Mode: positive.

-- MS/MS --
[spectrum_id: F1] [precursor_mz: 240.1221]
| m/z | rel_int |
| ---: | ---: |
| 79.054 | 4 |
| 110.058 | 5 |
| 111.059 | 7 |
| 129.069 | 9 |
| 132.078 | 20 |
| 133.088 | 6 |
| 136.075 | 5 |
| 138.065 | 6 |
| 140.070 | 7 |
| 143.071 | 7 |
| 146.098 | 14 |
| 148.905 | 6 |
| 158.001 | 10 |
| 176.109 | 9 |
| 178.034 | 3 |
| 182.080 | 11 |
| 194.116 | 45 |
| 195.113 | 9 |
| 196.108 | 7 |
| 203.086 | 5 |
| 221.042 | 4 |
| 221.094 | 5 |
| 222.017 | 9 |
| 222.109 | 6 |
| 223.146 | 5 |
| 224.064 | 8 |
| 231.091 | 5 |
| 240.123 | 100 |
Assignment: Tentative composition C12H18NO4+. RT 0.7 min.

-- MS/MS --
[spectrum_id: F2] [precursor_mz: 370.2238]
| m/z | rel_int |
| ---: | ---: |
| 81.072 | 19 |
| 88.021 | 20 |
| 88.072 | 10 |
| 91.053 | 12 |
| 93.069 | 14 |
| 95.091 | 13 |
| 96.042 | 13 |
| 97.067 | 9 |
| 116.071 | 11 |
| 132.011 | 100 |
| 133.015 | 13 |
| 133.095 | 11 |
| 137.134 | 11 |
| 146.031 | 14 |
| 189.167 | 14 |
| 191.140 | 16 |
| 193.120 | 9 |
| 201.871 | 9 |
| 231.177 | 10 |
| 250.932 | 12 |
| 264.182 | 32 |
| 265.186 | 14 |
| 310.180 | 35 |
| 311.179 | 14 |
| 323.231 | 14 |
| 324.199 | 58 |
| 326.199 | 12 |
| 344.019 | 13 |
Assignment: Low-mass fragments fit 116.071 C5H10NO2+, 93.069 C7H9+. RT 4.7 min.

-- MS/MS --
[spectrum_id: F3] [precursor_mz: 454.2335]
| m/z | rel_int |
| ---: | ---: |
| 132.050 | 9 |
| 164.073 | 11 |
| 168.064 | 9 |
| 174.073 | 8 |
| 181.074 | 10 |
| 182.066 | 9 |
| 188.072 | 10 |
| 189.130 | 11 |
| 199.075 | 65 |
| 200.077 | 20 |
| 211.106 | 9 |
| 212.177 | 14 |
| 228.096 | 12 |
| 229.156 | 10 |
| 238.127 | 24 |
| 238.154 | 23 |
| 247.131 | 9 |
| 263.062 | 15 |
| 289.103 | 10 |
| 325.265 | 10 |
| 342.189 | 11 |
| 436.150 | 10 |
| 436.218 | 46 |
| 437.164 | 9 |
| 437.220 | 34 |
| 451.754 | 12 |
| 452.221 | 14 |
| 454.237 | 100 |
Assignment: No annotation. RT 2.4 min.

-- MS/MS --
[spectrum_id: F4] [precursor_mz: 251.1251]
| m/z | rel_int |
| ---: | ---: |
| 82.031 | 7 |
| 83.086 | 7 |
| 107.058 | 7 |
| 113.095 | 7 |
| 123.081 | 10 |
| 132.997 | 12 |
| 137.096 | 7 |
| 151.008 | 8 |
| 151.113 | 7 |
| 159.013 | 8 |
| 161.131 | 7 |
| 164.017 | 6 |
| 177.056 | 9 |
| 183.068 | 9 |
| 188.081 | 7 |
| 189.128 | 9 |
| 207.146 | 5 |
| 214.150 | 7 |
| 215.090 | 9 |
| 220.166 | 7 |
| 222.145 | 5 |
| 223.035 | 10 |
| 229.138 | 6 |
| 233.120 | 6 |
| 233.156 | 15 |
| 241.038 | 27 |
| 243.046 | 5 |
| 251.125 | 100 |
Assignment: Tentative composition C12H20NaO4+. This ion alone may not settle the call. RT 2.5 min.

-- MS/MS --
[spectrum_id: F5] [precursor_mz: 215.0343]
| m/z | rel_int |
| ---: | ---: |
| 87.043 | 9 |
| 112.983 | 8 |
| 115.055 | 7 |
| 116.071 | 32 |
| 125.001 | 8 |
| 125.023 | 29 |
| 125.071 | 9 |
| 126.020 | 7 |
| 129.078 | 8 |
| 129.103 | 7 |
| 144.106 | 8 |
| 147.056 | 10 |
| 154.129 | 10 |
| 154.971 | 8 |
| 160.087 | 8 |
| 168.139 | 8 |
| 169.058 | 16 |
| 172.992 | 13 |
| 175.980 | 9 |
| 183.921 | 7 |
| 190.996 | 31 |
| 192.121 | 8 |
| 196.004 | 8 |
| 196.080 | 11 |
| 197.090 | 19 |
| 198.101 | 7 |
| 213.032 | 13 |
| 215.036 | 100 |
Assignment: No confident match or formula. RT 0.6 min.

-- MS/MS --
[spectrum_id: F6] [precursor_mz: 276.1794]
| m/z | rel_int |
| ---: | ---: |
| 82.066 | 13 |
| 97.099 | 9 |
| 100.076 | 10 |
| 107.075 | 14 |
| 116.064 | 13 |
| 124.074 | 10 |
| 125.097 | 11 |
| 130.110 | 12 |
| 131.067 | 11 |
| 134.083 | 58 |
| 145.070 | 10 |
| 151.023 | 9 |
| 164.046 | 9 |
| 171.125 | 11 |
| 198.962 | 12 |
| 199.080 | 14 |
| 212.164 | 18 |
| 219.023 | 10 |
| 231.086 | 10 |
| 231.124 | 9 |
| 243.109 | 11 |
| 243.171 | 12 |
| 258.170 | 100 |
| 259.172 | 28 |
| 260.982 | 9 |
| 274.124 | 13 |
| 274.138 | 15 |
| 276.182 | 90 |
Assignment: Tentative composition C13H26NO5+. A better scan would help confirm this. RT 2.4 min.

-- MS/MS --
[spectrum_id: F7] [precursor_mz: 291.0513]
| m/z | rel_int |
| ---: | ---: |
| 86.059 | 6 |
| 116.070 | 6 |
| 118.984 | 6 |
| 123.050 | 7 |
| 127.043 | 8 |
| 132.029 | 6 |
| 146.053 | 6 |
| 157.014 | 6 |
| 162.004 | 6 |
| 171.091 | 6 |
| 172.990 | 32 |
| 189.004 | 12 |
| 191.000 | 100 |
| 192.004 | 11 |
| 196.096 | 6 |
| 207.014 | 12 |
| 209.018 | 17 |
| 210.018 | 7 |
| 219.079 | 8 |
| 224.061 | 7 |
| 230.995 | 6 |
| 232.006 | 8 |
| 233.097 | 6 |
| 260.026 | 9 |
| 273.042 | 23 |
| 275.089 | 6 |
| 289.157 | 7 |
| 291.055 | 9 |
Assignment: Low-mass fragments fit 157.014 C6H5O5+. RT 0.6 min.

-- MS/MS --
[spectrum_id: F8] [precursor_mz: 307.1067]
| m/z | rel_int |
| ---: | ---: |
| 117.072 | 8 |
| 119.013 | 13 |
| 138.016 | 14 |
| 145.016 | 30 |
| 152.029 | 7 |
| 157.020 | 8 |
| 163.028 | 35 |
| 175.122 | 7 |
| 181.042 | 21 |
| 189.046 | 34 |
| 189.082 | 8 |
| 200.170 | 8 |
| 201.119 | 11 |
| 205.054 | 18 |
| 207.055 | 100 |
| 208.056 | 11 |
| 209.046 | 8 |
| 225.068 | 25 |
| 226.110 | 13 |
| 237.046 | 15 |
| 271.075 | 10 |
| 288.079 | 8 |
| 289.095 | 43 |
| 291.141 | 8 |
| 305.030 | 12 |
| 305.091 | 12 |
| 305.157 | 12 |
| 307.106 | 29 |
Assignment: Neutral losses: H2O to 289.095. Formula candidates: C14H21NaO4P+ (53% of fragment height). RT 0.6 min.

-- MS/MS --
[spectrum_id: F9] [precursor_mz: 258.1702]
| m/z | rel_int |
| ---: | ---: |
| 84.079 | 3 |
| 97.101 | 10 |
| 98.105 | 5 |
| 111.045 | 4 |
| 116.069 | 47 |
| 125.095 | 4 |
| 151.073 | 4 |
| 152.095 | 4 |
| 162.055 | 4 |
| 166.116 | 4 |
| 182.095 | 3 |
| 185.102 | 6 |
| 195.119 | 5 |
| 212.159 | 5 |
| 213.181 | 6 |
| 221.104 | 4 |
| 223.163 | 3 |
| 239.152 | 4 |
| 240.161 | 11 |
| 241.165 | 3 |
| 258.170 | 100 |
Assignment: Tentative composition C13H24NO4+. RT 3.0 min.

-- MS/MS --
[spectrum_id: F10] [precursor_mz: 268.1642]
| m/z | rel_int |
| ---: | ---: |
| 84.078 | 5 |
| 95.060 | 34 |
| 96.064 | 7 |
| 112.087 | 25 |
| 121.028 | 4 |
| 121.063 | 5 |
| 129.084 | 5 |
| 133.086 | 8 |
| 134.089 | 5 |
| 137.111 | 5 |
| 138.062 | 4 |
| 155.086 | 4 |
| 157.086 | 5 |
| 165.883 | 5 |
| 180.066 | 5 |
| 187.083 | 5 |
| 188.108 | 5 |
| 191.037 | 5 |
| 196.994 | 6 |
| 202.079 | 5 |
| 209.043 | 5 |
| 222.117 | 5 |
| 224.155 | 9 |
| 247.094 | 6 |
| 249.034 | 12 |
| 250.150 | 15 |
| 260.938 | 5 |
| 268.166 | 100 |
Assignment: Tentative composition C13H22N3O3+. A better scan would help confirm this. RT 2.1 min.

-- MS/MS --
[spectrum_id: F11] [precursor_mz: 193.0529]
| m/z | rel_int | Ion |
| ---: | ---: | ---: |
| 84.079 | 4 |  |
| 85.027 | 8 | C4H5O2+ |
| 88.066 | 6 |  |
| 91.021 | 31 | C3H7OS+ |
| 103.039 | 54 | C4H7O3+ (C3H6OS lost) |
| 104.045 | 9 |  |
| 104.074 | 4 |  |
| 109.066 | 10 | C7H9O+ (H4O3S lost) |
| 121.051 | 4 |  |
| 123.113 | 4 |  |
| 129.039 | 9 |  |
| 135.043 | 4 |  |
| 140.086 | 11 |  |
| 147.047 | 82 | C6H11O2S+ (CH2O2 lost) |
| 148.082 | 6 |  |
| 151.110 | 4 |  |
| 155.038 | 4 |  |
| 169.099 | 6 |  |
| 170.971 | 3 |  |
| 177.096 | 6 |  |
| 178.007 | 4 |  |
| 182.038 | 3 |  |
| 193.053 | 100 | C7H13O4S+ precursor |
Assignment: Ion C7H13O4S+, likely [M+H]+ of C7H12O4S; structure open. Confidence 0.79. RT 0.6 min.

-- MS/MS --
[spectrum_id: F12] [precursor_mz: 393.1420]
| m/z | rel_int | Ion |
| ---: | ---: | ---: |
| 141.051 | 3 |  |
| 154.086 | 4 |  |
| 156.067 | 4 |  |
| 157.017 | 31 |  |
| 166.075 | 5 |  |
| 175.028 | 50 |  |
| 179.054 | 5 |  |
| 181.051 | 4 |  |
| 189.131 | 4 |  |
| 193.040 | 30 |  |
| 211.054 | 7 |  |
| 218.136 | 4 |  |
| 229.124 | 4 |  |
| 233.132 | 3 |  |
| 235.957 | 3 |  |
| 245.951 | 3 |  |
| 255.072 | 4 |  |
| 257.069 | 14 | C15H10N2NaO+ |
| 258.062 | 6 |  |
| 265.082 | 5 |  |
| 273.074 | 9 | C13H14NaO5+ |
| 275.080 | 100 | C15H12N2NaO2+ |
| 276.088 | 8 |  |
| 277.057 | 4 |  |
| 293.084 | 13 |  |
| 295.092 | 4 |  |
| 296.106 | 4 |  |
| 311.147 | 4 |  |
Assignment: Ion C20H22N2NaO5+, likely [M+Na]+ of C20H22N2O5; structure open. A better scan would help confirm this. Confidence 0.74. RT 0.5 min.

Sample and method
Species: Homo sapiens
Acquired on: maXis impact HD
Extract: 90% ethanol-water
Method: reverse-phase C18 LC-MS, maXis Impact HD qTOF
Material: stool (fecal swab)
Project: American Gut Phase 1 - Metabolomics
Repository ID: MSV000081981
